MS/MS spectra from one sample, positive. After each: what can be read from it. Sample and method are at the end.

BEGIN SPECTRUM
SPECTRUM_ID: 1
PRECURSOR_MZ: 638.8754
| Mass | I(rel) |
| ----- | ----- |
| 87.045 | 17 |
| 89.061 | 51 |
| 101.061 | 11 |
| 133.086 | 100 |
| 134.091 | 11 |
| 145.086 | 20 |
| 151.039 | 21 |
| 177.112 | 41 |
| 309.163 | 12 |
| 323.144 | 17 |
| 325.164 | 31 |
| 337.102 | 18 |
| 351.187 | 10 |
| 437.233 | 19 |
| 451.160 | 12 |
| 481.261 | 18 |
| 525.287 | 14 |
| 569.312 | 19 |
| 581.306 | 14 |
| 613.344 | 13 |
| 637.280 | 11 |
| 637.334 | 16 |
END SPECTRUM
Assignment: Low-mass fragments fit 89.061 C4H9O2+, 87.045 C4H7O2+. Eluted at 240 s.

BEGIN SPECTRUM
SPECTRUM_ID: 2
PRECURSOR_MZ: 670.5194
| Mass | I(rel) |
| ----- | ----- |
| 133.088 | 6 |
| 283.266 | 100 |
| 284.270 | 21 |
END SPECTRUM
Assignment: Ranked ion formulas (unconfirmed): C45H68NO3+ (score 0.23, explains 87%); C38H72NO8+ (score 0.13, explains 87%). Eluted at 502 s.

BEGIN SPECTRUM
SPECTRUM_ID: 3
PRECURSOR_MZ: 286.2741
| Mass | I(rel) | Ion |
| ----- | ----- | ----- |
| 79.057 | 9 |  |
| 81.070 | 16 | C6H9+ |
| 82.066 | 11 | C5H8N+ |
| 86.060 | 5 | C4H8NO+ |
| 91.053 | 6 | C7H7+ |
| 93.070 | 5 | C7H9+ |
| 95.086 | 17 | C7H11+ |
| 107.088 | 10 | C8H11+ |
| 109.102 | 11 | C8H13+ |
| 113.060 | 5 | C6H9O2+ |
| 213.130 | 6 |  |
| 238.252 | 43 | C16H32N+ loss of CH4O2 |
| 239.256 | 8 |  |
| 250.254 | 46 | C17H32N+ loss of 2 H2O |
| 251.259 | 9 |  |
| 268.265 | 100 | C17H34NO+ loss of H2O |
| 269.265 | 18 |  |
END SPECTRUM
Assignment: Likely formula C17H35NO2 ([M+H]+, ion C17H36NO2+). Likely class: Organooxygen compounds. Eluted at 357 s.

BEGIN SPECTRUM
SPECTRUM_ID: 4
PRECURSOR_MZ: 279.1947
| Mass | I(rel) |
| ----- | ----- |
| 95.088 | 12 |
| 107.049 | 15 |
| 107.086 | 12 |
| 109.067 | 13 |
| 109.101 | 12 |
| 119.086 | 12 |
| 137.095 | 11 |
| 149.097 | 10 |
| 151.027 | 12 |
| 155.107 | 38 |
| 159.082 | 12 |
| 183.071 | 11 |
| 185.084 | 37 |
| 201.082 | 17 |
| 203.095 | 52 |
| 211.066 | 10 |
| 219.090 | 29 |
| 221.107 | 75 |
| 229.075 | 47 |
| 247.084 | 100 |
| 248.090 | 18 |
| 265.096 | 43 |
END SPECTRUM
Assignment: Low-mass fragments fit 109.067 C7H9O+. Eluted at 253 s.

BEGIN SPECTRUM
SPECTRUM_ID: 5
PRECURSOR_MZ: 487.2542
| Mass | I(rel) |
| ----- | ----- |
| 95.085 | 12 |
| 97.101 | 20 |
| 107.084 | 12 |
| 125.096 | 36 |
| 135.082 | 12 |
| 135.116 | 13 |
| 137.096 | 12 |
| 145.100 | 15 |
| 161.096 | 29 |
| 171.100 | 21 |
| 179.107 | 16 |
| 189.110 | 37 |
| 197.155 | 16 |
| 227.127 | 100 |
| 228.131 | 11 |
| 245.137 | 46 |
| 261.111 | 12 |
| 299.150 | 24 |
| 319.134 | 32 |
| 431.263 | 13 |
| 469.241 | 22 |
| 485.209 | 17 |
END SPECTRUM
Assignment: Low-mass fragments fit 97.101 C7H13+. Eluted at 307 s.

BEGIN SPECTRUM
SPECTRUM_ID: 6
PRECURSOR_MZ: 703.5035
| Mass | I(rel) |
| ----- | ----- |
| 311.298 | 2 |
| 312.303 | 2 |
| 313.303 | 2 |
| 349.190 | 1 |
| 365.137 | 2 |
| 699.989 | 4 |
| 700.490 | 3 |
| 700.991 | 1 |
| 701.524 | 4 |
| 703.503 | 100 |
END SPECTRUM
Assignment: Tentative composition C36H72NaO11+. This ion alone may not settle the call. Eluted at 539 s.

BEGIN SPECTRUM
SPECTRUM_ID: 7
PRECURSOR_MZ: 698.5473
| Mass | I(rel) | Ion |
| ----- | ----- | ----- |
| 133.088 | 7 | C6H13O3+ |
| 311.298 | 100 | C20H39O2+ |
| 312.301 | 22 |  |
END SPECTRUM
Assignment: [M+NH4]+ of C36H72O11; a weak lead is CCCCCCCCCCCCCCCCCC(=O)OCCOCCOCCOCCOCCOCCOCCOCCOCCO or something close to it. Likely class: Fatty Acyls. Eluted at 540 s.
Structure candidates for C36H72O11 [M+NH4]+, most likely first: CCCCCCCCCCCCCCCCCC(=O)OCCOCCOCCOCCOCCOCCOCCOCCOCCO 0.69; none of these 0.31

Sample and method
Sample origin: Homo sapiens
Mass spectrometer: maXis
Preparation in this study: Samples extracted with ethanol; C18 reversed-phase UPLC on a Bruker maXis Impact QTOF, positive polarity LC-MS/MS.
Method: C18 RP-UPLC maXis Impact positive mode
Material: feces
Clinical group: healthy late preterm infant
Repository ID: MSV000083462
